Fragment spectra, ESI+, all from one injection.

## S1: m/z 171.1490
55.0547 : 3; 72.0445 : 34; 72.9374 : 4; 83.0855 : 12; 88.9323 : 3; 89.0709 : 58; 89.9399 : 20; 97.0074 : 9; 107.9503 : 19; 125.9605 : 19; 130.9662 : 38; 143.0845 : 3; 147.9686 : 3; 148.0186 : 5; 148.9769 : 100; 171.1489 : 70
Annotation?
Best ion formula, uncertain: C9H19N2O+. Some main peaks are unassigned, so the spectrum may be mixed. Retention 3.3 min.

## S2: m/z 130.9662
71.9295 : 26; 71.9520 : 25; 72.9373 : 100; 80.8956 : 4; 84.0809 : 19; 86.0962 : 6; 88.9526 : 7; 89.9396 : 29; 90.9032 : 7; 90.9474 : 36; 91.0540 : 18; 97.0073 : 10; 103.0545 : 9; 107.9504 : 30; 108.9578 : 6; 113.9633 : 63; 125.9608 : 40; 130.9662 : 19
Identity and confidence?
Reads as inorganic or metal-containing ion. Confidence 0.80. Retention 3.3 min.

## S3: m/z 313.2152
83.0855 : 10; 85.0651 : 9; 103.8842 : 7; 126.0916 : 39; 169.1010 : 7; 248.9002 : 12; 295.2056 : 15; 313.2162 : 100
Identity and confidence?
The ion is C21H29O2+. This scan alone may not settle the call. Retention 3.3 min.

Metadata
Sample origin: Rattus norvegicus
MS platform: Q Exactive
Method: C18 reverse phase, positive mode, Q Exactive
Setting: site MI
Extract: 50% MeOH
Material: cecum
Project: CMI - SEED - Cecum Metabolomics
Keywords: rat, cecum, SEED, CMI
Accession: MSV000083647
